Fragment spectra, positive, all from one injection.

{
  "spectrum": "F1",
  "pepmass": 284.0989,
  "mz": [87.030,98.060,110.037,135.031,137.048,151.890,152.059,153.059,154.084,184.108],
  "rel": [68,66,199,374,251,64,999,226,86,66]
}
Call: Tentatively Guanosine, Nc1nc2c(ncn2C2OC(CO)C(O)C2O)c(=O)[nH]1 (C10H13N5O5, [M+H]+). tR 0.4 min.
Peaks: 98.060: C5H8NO+ | 135.031: C5H3N4O+ | 184.108: C8H14N3O2+
Structure candidates for C10H13N5O5 [M+H]+, most likely first: Guanosine, Nc1nc2c(ncn2C2OC(CO)C(O)C2O)c(=O)[nH]1 0.68 | none of these 0.32

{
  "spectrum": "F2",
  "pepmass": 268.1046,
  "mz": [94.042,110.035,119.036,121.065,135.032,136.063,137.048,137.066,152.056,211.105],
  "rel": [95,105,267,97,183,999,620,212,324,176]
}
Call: Tentatively Adenosine, Nc1ncnc2c1ncn2C1OC(CO)C(O)C1O (C10H13N5O4, [M+H]+). Likely class: Purine nucleosides. tR 0.5 min.
Peaks: 110.035: C4H4N3O+ | 119.036: C5H3N4+ | 136.063: C5H6N5+ | 152.056: C5H6N5O+
Structure candidates for C10H13N5O4 [M+H]+, most likely first: Adenosine, Nc1ncnc2c1ncn2C1OC(CO)C(O)C1O 0.62 | 2'-Deoxyguanosine, N=c1nc(O)c2ncn(C3CC(O)C(CO)O3)c2[nH]1 0.03 | none of these 0.35

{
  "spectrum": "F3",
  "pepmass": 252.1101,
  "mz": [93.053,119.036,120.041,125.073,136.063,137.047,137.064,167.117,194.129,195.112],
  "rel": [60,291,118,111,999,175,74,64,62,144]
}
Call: [M+H]+ of C10H13N5O3; a weak lead is Deoxyadenosine, Nc1ncnc2c1ncn2C1CC(O)C(CO)O1 or something close to it. tR 0.6 min.
Peaks: 137.047: C5H5N4O+
Structure candidates for C10H13N5O3 [M+H]+, most likely first: Deoxyadenosine, Nc1ncnc2c1ncn2C1CC(O)C(CO)O1 0.40 | 5'-deoxyadenosine, CC1OC(n2cnc3c(N)ncnc32)C(O)C1O 0.06 | cordycepin, Nc1ncnc2c1ncn2C1OC(CO)CC1O 0.05 | none of these 0.49

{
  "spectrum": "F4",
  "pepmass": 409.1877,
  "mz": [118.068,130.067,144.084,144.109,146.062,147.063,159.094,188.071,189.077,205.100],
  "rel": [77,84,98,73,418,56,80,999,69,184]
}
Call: Likely formula C22H24N4O4 ([M+H]+, ion C22H25N4O4+). tR 1.2 min.
Peaks: 188.071: C11H10NO2+ | 205.100: C16H13+

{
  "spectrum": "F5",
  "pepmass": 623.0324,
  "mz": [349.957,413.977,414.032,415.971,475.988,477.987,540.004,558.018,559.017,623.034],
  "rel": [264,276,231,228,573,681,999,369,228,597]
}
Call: Losses from the precursor: CH2O2 + H2O to 559.017. tR 2.3 min.

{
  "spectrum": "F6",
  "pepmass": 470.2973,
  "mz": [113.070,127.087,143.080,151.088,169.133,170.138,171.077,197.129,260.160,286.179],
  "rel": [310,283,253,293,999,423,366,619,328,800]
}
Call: Unknown. tR 2.8 min.

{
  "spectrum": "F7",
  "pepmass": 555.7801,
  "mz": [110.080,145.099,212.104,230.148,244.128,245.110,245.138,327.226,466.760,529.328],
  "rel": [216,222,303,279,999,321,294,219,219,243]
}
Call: Not annotated. tR 3.0 min.

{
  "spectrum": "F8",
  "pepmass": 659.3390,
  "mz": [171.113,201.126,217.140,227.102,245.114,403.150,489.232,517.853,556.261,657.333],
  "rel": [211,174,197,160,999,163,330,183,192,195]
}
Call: Likely CC(NC(=O)C(N)C(C)C)C(=O)N1CCCC1C(=O)NC(Cc1ccccc1)C(=O)N1CCCC1C(=O)NC(CCC(=O)O)C(=O)O or a close isomer (C32H46N6O9, [M+H]+). Likely class: Carboxylic acids and derivatives. This scan alone may not settle the call. tR 3.4 min.
Peaks: 171.113: C8H15N2O2+ | 217.140: C7H17N6O2+ | 227.102: C10H15N2O4+ | 403.150: C20H23N2O7+ | 556.261: C29H38N3O8+
Structure candidates for C32H46N6O9 [M+H]+, most likely first: CC(NC(=O)C(N)C(C)C)C(=O)N1CCCC1C(=O)NC(Cc1ccccc1)C(=O)N1CCCC1C(=O)NC(CCC(=O)O)C(=O)O 0.73 | none of these 0.27

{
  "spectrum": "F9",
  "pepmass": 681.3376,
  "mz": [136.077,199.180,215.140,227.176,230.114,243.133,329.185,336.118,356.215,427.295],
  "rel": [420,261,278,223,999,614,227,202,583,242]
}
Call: Small ions: 136.077 C8H10NO+. tR 3.5 min.

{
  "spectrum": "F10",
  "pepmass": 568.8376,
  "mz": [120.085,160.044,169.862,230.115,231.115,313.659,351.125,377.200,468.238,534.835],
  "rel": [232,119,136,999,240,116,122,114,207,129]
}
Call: Unknown. tR 3.7 min.

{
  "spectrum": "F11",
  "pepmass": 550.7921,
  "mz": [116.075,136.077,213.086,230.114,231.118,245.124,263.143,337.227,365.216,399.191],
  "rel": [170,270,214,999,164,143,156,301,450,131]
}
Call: No confident match or formula. tR 4.1 min.

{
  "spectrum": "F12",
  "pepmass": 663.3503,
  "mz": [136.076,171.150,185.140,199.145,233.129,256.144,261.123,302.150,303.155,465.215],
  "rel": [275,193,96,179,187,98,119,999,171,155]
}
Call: Best ion formula, uncertain: C35H47N6O7+. tR 4.1 min.
Peaks: 136.076: C8H10NO+ | 171.150: C9H19N2O+ | 185.140: C8H17N4O+ | 199.145: C10H19N2O2+ | 233.129: C13H17N2O2+ | 256.144: C15H18N3O+ | 261.123: C14H17N2O3+ | 302.150: C16H20N3O3+ | 465.215: C25H29N4O5+
Structure candidates for C35H46N6O7 [M+H]+, most likely first: Tynorphin, CC(C)C(N)C(=O)NC(C(=O)NC(Cc1ccc(O)cc1)C(=O)N1CCCC1C(=O)NC(Cc1c[nH]c2ccccc12)C(=O)O)C(C)C 0.32 | CC(C)C(NC(=O)C(N)Cc1ccc(O)cc1)C(=O)NC(C(=O)N1CCCC1C(=O)NC(Cc1c[nH]c2ccccc12)C(=O)O)C(C)C 0.09 | none of these 0.59

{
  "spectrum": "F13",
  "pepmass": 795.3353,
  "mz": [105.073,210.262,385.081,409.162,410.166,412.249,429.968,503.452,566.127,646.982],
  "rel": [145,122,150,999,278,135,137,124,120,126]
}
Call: Best ion formula, uncertain: C44H52NaO12+. Another ion of the same compound would help confirm this. tR 5.4 min.
Peaks: 385.081: C25H14NaO3+

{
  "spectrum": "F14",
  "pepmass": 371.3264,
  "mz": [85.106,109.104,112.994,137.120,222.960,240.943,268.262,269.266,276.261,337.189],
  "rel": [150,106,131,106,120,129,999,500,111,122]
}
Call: Best ion formula, uncertain: C21H43N2O3+. Much of the strong signal is not assigned to this ion. tR 6.1 min.

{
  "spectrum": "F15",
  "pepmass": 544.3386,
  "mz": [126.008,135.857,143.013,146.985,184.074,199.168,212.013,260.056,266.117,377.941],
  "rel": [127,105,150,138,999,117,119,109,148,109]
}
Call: Likely formula C28H50NO7P ([M+H]+, ion C28H51NO7P+). tR 6.5 min.
Peaks: 146.985: C4H4O4P+ | 199.168: C12H23O2+ | 212.013: C8H7NO4P+

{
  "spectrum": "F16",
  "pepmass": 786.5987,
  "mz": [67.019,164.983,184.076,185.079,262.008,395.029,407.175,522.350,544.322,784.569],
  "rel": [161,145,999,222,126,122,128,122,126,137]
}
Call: Best ion formula, uncertain: C44H85NO8P+. tR 6.9 min.

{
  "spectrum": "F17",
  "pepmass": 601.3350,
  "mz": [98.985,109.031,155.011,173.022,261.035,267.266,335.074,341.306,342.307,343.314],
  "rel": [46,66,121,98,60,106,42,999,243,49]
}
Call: Likely the lipid LPI 18:0 (C27H53O12P, [M+H]+). tR 7.1 min.
Peaks: 98.985: H4O4P+ | 155.011: C3H8O5P+ | 267.266: C18H35O+ | 335.074: C9H20O11P+ | 341.306: C21H41O3+

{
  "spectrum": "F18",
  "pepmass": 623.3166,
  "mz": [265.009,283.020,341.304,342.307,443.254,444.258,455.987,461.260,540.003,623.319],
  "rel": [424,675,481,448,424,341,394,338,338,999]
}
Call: Best ion formula, uncertain: C27H53NaO12P+. Another ion of the same compound would help confirm this. tR 7.1 min.

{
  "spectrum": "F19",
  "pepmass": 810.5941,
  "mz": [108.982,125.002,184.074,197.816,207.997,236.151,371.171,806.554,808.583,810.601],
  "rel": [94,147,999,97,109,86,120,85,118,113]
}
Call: Tentatively the lipid PC 38:4 (C46H84NO8P, [M+H]+). This scan alone may not settle the call. tR 7.2 min.
Peaks: 236.151: C10H22NO5+ | 810.601: precursor

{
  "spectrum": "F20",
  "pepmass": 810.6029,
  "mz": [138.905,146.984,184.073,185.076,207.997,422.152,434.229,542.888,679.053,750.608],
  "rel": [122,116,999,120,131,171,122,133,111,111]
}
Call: Likely the lipid PC 38:4 (C46H84NO8P, [M+H]+). tR 7.2 min.
Peaks: 146.984: C4H4O4P+ | 184.073: C5H15NO4P+ | 434.229: C20H37NO7P+

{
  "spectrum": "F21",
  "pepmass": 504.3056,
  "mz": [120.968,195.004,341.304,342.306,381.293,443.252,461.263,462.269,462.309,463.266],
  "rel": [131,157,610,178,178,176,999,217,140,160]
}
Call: Likely the lipid LPE 18:0 (C23H48NO7P, [M+Na]+). tR 7.4 min.
Peaks: 120.968: C2H2O4P+ | 341.304: C21H41O3+ | 443.252: C21H41NaO6P+ | 461.263: C21H43NaO7P+

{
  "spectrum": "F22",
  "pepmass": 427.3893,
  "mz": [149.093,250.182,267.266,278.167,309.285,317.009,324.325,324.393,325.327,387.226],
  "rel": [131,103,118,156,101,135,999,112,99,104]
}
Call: Likely formula C25H50N2O3 ([M+H]+, ion C25H51N2O3+). This scan alone may not settle the call. tR 7.4 min.
Peaks: 149.093: C5H13N2O3+ | 267.266: C18H35O+ | 324.325: C21H42NO+
Structure candidates for C25H50N2O3 [M+H]+, most likely first: carboxymethyl-dimethyl-[3-(octadecanoylamino)propyl]azanium, CCCCCCCCCCCCCCCCCC(=O)NCCC[N+](C)(C)CC(=O)[O-] 0.35 | CC(C)CCCCCCCCCCCCCCC(=O)NCCC[N+](C)(C)CC(=O)[O-] 0.04 | none of these 0.61

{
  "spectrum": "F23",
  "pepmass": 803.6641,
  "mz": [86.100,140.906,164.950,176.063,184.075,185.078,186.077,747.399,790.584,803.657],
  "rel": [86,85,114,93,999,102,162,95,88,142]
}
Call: Best ion formula, uncertain: C45H92N2O7P+. tR 7.6 min.

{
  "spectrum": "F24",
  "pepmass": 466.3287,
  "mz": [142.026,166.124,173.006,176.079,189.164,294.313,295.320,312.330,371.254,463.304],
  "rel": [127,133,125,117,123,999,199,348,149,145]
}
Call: The ion is C23H49NO6P+. tR 7.6 min.

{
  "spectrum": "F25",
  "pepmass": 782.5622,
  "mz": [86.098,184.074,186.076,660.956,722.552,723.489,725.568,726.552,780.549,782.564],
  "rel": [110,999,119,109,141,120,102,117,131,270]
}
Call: Best ion formula, uncertain: C42H82NNaO8P+. This scan alone may not settle the call. tR 7.6 min.
Peaks: 86.098: C5H12N+ | 723.489: C39H73NaO8P+ | 782.564: precursor

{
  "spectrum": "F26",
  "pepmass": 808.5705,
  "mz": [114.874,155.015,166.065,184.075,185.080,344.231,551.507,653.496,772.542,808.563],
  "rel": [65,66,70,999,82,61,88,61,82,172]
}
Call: Likely formula C42H82NO11P ([M+H]+, ion C42H83NO11P+). Likely class: Glycerophospholipids. tR 7.9 min.
Peaks: 166.065: C12H8N+ | 184.075: C12H10NO+ | 551.507: C35H67O4+ | 653.496: C38H69O8+ | 808.563: precursor
Structure candidates, most likely first: CCCCCCCCCCCCCCCC(=O)OCC(COP(=O)([O-])OCC[N+](C)(C)C)OC(=O)CCCCCCCC1OOC(CCCCCCCC)O1 as [M+H]+ 0.45 | CCCCCCCCCCCCCCCC(=O)OCC(COP(=O)(O)OCC[N+](C)(C)C)OC(=O)CCCCCCCC1OOOC1CCCCCCCC as [M]+ 0.05 | none of these 0.50

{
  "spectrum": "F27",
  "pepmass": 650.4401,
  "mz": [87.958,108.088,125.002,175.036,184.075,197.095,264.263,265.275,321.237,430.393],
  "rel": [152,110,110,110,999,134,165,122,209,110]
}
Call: Likely formula C33H64NO9P ([M+H]+, ion C33H65NO9P+). Likely class: Glycerophospholipids. tR 7.9 min.
Peaks: 175.036: C3H12O6P+ | 184.075: C12H10NO+

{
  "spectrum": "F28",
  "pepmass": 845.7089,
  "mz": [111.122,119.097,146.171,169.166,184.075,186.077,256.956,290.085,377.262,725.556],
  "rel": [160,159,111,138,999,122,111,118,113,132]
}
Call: Tentatively the lipid PC O-40:2 (C48H94NO7P, [M+NH4]+). This scan alone may not settle the call. tR 8.1 min.

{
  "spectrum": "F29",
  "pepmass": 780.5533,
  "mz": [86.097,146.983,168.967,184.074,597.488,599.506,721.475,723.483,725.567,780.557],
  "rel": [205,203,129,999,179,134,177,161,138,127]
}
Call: Likely the lipid PC 36:5 (C44H78NO8P, [M+H]+). tR 8.1 min.
Peaks: 86.097: C5H12N+ | 146.983: C4H4O4P+ | 184.074: C5H15NO4P+ | 599.506: C39H67O4+ | 721.475: C41H70O8P+ | 780.557: precursor

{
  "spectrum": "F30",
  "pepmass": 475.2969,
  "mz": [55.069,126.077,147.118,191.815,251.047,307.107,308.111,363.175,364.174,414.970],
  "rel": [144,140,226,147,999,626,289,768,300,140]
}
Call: Best ion formula, uncertain: C28H44O4P+. Likely class: Organic phosphoric acids and derivatives. tR 8.2 min.
Peaks: 147.118: C11H15+ | 307.107: C16H20O4P+ | 363.175: C20H28O4P+
Structure candidates for C28H43O4P [M+H]+, most likely first: CC(C)(C)CC(C)(C)c1ccc(OP(=O)(O)Oc2ccc(C(C)(C)CC(C)(C)C)cc2)cc1 0.20 | bis(4-tert-butylphenyl) 2-ethylhexyl phosphate, CCCCC(CC)COP(=O)(Oc1ccc(C(C)(C)C)cc1)Oc1ccc(C(C)(C)C)cc1 0.20 | none of these 0.60

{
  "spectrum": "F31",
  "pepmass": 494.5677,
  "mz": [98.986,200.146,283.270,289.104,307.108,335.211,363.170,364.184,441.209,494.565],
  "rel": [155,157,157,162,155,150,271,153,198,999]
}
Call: Best ion formula, uncertain: C34H72N+. This scan alone may not settle the call. Much of the strong signal is not assigned to this ion. tR 8.2 min.

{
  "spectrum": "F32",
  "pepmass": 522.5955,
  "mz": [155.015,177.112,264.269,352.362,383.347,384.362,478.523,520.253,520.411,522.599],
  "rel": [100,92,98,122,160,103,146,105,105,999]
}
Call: Best ion formula, uncertain: C36H76N+. This scan alone may not settle the call. tR 8.5 min.

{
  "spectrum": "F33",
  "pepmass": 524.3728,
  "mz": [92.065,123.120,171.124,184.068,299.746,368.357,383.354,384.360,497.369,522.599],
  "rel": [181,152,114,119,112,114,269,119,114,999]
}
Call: Best ion formula, uncertain: C26H55NO7P+. This scan alone may not settle the call. Much of the strong signal is not assigned to this ion. tR 8.5 min.

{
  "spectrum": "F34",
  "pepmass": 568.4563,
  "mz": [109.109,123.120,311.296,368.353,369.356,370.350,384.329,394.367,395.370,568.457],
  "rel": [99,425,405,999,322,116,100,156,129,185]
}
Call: Best ion formula, uncertain: C33H62NO6+. tR 8.5 min.
Peaks: 311.296: C20H39O2+ | 368.353: C23H46NO2+ | 394.367: C25H48NO2+ | 568.457: precursor

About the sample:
Species named by the depositors: Homo sapiens
Mass spectrometer: maXis
Preparation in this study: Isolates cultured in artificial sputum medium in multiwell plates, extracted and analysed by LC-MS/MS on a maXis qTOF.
Medium: artificial sputum medium
Material: culture
Data set: CF Strains ASM Media
Keywords: Cystic Fibrosis, isolates, pathogen
MassIVE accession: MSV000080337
